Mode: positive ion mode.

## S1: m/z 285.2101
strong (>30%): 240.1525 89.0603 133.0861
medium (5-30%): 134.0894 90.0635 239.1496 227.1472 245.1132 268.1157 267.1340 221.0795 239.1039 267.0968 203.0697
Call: Ion formula C12H30NO6+; adduct and structure open. What was isolated is the M+1 isotope of that ion. Observed at 119 s.

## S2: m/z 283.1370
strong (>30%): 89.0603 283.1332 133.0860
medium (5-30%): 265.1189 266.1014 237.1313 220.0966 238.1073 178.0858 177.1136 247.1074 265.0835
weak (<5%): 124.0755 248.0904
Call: Ion formula C14H20NO5+; adduct and structure open. What was isolated is the M+1 isotope of that ion. Observed at 122 s.

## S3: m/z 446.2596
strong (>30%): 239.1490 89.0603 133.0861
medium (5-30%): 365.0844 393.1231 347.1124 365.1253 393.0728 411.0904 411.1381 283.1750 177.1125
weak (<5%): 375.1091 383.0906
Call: Small ions: 133.0861 C6H13O3+, 89.0603 C4H9O2+. Commonly read as 133.0861 (polyethylene glycol unit), 89.0603 (polyethylene glycol unit), though other structures fit. Formula candidates: C18H40NO11+, score 0.25. Observed at 139 s.

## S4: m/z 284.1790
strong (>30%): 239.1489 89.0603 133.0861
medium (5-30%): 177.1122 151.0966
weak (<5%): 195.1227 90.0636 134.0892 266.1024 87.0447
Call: Not annotated. Observed at 147 s.

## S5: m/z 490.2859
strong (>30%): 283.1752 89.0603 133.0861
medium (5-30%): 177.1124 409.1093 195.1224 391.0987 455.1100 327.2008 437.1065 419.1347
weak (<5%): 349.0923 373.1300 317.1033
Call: Ion formula probably C20H44NO12+. The call may need more than this one scan. Observed at 164 s.
Peaks: 283.1752 = C12H27O7+; 195.1224 = C8H19O5+; 177.1124 = C8H17O4+; 133.0861 = C6H13O3+; 89.0603 = C4H9O2+

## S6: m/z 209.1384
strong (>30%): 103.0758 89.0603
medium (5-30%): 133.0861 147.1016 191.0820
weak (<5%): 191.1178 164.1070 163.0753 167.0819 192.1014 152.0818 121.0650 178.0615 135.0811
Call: [M+H]+ of C9H20O5, probably COCCOCCOCCOCCO. Likely class: Organooxygen compounds. Observed at 168 s.
Ranked candidates for C9H20O5 [M+H]+: COCCOCCOCCOCCO: 0.80; none of these: 0.20
Peaks: 147.1016 = C7H15O3+ (*CCOCCOCCOC); 133.0861 = C6H13O3+ loss of C3H8O2; 103.0758 = C5H11O2+ (*CCOCCOC); 89.0603 = C4H9O2+

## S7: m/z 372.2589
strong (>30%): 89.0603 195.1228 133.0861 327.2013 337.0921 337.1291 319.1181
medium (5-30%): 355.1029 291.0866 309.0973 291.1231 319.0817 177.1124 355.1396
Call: Ion formula probably C16H38NO8+. The call may need more than this one scan. Some main peaks are unassigned, so the spectrum may be mixed. Observed at 171 s.

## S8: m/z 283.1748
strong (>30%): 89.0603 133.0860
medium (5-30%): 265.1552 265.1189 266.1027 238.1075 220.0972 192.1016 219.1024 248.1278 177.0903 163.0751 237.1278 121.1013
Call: Small ions: 133.0860 C6H13O3+, 89.0603 C4H9O2+. Commonly read as 133.0860 (polyethylene glycol unit), 89.0603 (polyethylene glycol unit), though other structures fit. Formula candidates: C12H27O7+, score 0.17. Observed at 181 s.

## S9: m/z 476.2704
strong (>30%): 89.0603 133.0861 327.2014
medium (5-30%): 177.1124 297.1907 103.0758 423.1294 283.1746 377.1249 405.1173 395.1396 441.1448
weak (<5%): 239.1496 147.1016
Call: Ion C19H42NO12+, likely [M+NH4]+ of C19H38O12; structure open. Observed at 195 s.
Ranked candidates for C19H38O12 [M+NH4]+: OCCOCCOCCOCCOCCOCCOCCOC1OCC(O)C(O)C1O (in silico): 0.14; OCCOCCOCCOCCOCCOCCOCCOC1OC(CO)C(O)C1O (in silico): 0.03; none of these: 0.83
Peaks: 327.2014 = C14H31O8+; 297.1907 = C13H29O7+; 239.1496 = C10H23O6+; 177.1124 = C8H17O4+; 147.1016 = C7H15O3+; 133.0861 = C6H13O3+; 103.0758 = C5H11O2+; 89.0603 = C4H9O2+

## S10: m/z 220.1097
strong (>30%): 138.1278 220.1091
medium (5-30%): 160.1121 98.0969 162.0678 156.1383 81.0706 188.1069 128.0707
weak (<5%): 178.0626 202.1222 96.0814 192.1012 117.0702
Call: Small ions: 156.1383 C9H18NO+, 138.1278 C9H16N+, 128.0707 C6H10NO2+, 98.0969 C6H12N+, 81.0706 C6H9+. Formula candidates: C9H19NO3P+, score 0.13. Observed at 220 s.

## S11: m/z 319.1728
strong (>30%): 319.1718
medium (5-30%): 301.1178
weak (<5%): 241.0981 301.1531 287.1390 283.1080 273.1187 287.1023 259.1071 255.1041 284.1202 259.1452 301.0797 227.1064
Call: Ion formula C13H28NaO7+; adduct and structure open. Another ion of the same compound would help confirm this. Observed at 221 s.

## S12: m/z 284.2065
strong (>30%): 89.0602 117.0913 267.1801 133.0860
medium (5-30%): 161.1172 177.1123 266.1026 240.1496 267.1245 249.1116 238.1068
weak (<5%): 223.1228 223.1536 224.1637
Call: [M+NH4]+ of C12H26O6; a weak lead is 3,6,9,12,15-Pentaoxaheptadecan-1-ol, CCOCCOCCOCCOCCOCCO or something close to it. Observed at 232 s.
Ranked candidates for C12H26O6 [M+NH4]+: 3,6,9,12,15-Pentaoxaheptadecan-1-ol, CCOCCOCCOCCOCCOCCO: 0.34; none of these: 0.66
Peaks: 267.1801 = C12H27O6+ loss of NH3; 223.1536 = C10H23O5+ loss of C2H7NO; 133.0860 = C6H13O3+; 117.0913 = C6H13O2+; 89.0602 = C4H9O2+

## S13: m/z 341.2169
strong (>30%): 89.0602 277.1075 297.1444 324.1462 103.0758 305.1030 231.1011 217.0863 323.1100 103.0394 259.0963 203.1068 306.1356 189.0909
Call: Ion formula probably C15H33O8+. Another ion of the same compound would help confirm this. Some main peaks are unassigned, so the spectrum may be mixed. Observed at 240 s.

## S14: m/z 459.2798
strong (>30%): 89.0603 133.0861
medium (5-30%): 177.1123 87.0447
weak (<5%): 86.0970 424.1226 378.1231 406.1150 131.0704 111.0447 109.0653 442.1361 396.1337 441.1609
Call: [M+H]+ of C20H42O11, probably decaethylene glycol, OCCOCCOCCOCCOCCOCCOCCOCCOCCOCCO. Likely class: Organooxygen compounds. Observed at 241 s.
Ranked candidates for C20H42O11 [M+H]+: decaethylene glycol, OCCOCCOCCOCCOCCOCCOCCOCCOCCOCCO: 0.90; none of these: 0.10
Peaks: 177.1123 = C8H17O4+ (*CCOCCOCCOCCO); 133.0861 = C6H13O3+ (*CCOCCOCCO); 89.0603 = C4H9O2+ (*CCOCCO); 87.0447 = C4H7O2+

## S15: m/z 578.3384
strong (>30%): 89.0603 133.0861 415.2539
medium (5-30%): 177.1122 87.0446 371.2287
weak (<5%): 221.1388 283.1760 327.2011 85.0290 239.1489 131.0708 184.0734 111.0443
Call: Ion formula probably C24H52NO14+. Likely class: Organooxygen compounds. Observed at 242 s.
Peaks: 415.2539 = C18H39O10+; 371.2287 = C16H35O9+; 283.1760 = C12H27O7+; 221.1388 = C10H21O5+; 177.1122 = C8H17O4+; 133.0861 = C6H13O3+; 89.0603 = C4H9O2+; 87.0446 = C4H7O2+

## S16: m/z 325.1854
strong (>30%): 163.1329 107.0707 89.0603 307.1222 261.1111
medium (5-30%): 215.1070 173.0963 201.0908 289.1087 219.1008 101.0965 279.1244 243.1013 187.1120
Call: Ion formula probably C14H29O8+. Observed at 250 s.
Peaks: 173.0963 = C12H13O+; 163.1329 = C8H19O3+; 107.0707 = C4H11O3+; 101.0965 = C6H13O+; 89.0603 = C4H9O2+

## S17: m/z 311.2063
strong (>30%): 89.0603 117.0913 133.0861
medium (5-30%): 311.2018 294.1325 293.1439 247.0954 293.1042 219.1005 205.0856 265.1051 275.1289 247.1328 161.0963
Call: [M+H]+ of C14H30O7; a weak lead is CCOCCOCCOCCOCCOCCOCCO or something close to it. Likely class: Organooxygen compounds. Observed at 255 s.
Ranked candidates for C14H30O7 [M+H]+: CCOCCOCCOCCOCCOCCOCCO: 0.23; none of these: 0.77
Peaks: 161.0963 = C11H13O+; 133.0861 = C6H13O3+; 117.0913 = C6H13O2+; 89.0603 = C4H9O2+

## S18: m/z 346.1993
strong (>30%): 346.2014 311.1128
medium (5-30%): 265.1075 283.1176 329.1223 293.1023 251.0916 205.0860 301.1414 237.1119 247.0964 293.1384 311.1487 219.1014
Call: Losses from the precursor: C2H7N to 301.1414. Observed at 270 s.

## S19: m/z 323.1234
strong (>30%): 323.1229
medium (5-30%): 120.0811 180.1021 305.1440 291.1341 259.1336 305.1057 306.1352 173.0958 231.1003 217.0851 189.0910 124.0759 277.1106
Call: Small ions: 124.0759 C7H10NO+, 120.0811 C8H10N+. Commonly read as 120.0811 (phenylalanine immonium), though other structures fit. Observed at 270 s.

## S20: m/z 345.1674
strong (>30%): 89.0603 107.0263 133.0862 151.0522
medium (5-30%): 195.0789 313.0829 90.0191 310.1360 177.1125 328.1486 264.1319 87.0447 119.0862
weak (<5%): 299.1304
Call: [M+H]+ of C14H29ClO7; best candidate, uncertain: OCCOCCOCCOCCOCCOCCOCCCl. Observed at 288 s.
Ranked candidates for C14H29ClO7 [M+H]+: OCCOCCOCCOCCOCCOCCOCCCl: 0.51; none of these: 0.49
Peaks: 195.0789 = C8H16ClO3+; 177.1125 = C8H17O4+; 151.0522 = C6H12ClO2+; 133.0862 = C6H13O3+; 119.0862 = C9H11+; 107.0263 = C4H8ClO+; 89.0603 = C4H9O2+; 87.0447 = C4H7O2+

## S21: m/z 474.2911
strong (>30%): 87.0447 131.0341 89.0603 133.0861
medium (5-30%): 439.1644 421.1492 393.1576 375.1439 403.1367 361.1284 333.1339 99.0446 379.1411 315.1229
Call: Ion formula probably C20H44NO11+. Observed at 288 s.
Peaks: 133.0861 = C6H13O3+; 131.0341 = C5H7O4+; 99.0446 = C5H7O2+; 89.0603 = C4H9O2+; 87.0447 = C4H7O2+

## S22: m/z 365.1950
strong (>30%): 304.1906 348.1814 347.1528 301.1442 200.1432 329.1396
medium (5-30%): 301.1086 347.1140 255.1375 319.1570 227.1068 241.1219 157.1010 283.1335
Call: No confident match or formula. Observed at 289 s.

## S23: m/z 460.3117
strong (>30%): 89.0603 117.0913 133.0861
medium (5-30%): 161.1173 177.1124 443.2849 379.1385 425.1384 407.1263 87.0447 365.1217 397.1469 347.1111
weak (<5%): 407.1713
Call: [M+NH4]+ of C20H42O10, probably PEG-10EO, CCOCCOCCOCCOCCOCCOCCOCCOCCOCCO. Likely class: Organooxygen compounds. Observed at 295 s.
Ranked candidates for C20H42O10 [M+NH4]+: PEG-10EO, CCOCCOCCOCCOCCOCCOCCOCCOCCOCCO: 0.70; none of these: 0.30
Peaks: 443.2849 = C20H43O10+ loss of NH3; 177.1124 = C8H17O4+; 161.1173 = C8H17O3+ (*CCOCCOCCOCC); 133.0861 = C6H13O3+; 117.0913 = C6H13O2+ (*CCOCCOCC); 89.0603 = C4H9O2+; 87.0447 = C4H7O2+

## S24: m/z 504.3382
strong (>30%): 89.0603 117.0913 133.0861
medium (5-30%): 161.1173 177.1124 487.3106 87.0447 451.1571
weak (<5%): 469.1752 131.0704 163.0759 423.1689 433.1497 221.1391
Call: [M+NH4]+ of C22H46O11; best candidate, uncertain: CCOCCOCCOCCOCCOCCOCCOCCOCCOCCOCCO. Likely class: Organooxygen compounds. Observed at 306 s.
Ranked candidates for C22H46O11 [M+NH4]+: CCOCCOCCOCCOCCOCCOCCOCCOCCOCCOCCO: 0.58; none of these: 0.42
Peaks: 177.1124 = C8H17O4+; 161.1173 = C8H17O3+; 133.0861 = C6H13O3+; 131.0704 = C6H11O3+; 117.0913 = C6H13O2+; 89.0603 = C4H9O2+; 87.0447 = C4H7O2+

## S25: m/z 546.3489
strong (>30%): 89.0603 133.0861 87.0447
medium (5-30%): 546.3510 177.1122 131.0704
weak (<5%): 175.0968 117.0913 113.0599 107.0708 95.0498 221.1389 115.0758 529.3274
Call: Ion C24H52NO12+, likely [M+NH4]+ of C24H48O12; structure open. Likely class: Organooxygen compounds. Observed at 310 s.
Ranked candidates: C=COCCOCCOCCOCCOCCOCCOCCOCCOCCOCCOCCO as [M+NH4]+: 0.32; C1COCCOCCOCCOCCOCCOCCOCCOCCOCCOCCOCCO1 as [M+NH4]+: 0.07; NCCOCCOCCOCCOCCOCCOCCOCCOCCOCCOCCOCCO as [M+H]+: 0.05; C=CCOCC(O)COCCOCCOCCOCCOCCOCCOCCOCCOCCO as [M+NH4]+ (in silico): 0.03; none of these: 0.53
Peaks: 546.3510 = C24H52NO12+ (precursor); 177.1122 = C8H17O4+; 175.0968 = C8H15O4+; 133.0861 = C6H13O3+; 131.0704 = C6H11O3+; 89.0603 = C4H9O2+; 87.0447 = C4H7O2+

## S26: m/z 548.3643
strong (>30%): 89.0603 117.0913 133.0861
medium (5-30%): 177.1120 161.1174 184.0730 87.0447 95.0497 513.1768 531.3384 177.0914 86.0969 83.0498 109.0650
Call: Ion formula probably C24H54NO12+. Likely class: Organooxygen compounds. Observed at 318 s.
Peaks: 531.3384 = C24H51O12+ loss of NH3; 184.0730 = C9H12O4+•; 177.1120 = C8H17O4+; 177.0914 = C11H13O2+; 161.1174 = C8H17O3+; 133.0861 = C6H13O3+; 117.0913 = C6H13O2+; 109.0650 = C7H9O+; 95.0497 = C6H7O+; 89.0603 = C4H9O2+; 87.0447 = C4H7O2+; 83.0498 = C5H7O+

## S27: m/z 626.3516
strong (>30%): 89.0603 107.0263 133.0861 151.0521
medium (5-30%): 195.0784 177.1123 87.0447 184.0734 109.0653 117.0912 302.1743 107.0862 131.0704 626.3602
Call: [M+NH4]+ of C26H53ClO13; a weak lead is OCCOCCOCCOCCOCCOCCOCCOCCOCCOCCOCCOCCOCCCl or something close to it. Likely class: Organooxygen compounds. Observed at 354 s.
Ranked candidates for C26H53ClO13 [M+NH4]+: OCCOCCOCCOCCOCCOCCOCCOCCOCCOCCOCCOCCOCCCl: 0.43; none of these: 0.57
Peaks: 626.3602 = C26H57ClNO13+ (precursor); 195.0784 = C8H16ClO3+; 184.0734 = C6H15ClNO3+; 177.1123 = C8H17O4+; 151.0521 = C6H12ClO2+; 133.0861 = C6H13O3+; 131.0704 = C6H11O3+; 117.0912 = C6H13O2+; 109.0653 = C7H9O+; 107.0862 = C8H11+; 107.0263 = C4H8ClO+; 89.0603 = C4H9O2+; 87.0447 = C4H7O2+

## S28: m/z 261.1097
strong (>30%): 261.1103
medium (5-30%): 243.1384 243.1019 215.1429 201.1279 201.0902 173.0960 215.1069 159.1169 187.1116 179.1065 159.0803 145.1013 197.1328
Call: Ion C13H18NaO4+, likely [M+Na]+ of C13H18O4; structure open. Observed at 439 s.
Peaks: 261.1103 = C13H18NaO4+ (precursor); 187.1116 = C13H15O+ loss of H3NaO3; 179.1065 = C11H15O2+ loss of C2H3NaO2; 173.0960 = C12H13O+ loss of CH5NaO3; 159.1169 = C12H15+; 159.0803 = C11H11O+; 145.1013 = C11H13+

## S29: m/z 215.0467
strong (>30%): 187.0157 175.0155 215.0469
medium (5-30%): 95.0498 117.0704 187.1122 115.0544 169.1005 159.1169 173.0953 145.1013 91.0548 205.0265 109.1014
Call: Ion C9H12O4P+, likely [M+H]+ of C9H11O4P; structure open. Observed at 455 s.
Peaks: 215.0469 = C9H12O4P+ (precursor); 187.0157 = C7H8O4P+ loss of C2H4; 175.0155 = C6H8O4P+ loss of C3H4; 117.0704 = C9H9+ loss of H3PO4; 115.0544 = C9H7+ loss of H5O4P; 95.0498 = C6H7O+; 91.0548 = C7H7+

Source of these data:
Source given for the study: environmental samples
Mass spectrometer: Q Exactive
Preparation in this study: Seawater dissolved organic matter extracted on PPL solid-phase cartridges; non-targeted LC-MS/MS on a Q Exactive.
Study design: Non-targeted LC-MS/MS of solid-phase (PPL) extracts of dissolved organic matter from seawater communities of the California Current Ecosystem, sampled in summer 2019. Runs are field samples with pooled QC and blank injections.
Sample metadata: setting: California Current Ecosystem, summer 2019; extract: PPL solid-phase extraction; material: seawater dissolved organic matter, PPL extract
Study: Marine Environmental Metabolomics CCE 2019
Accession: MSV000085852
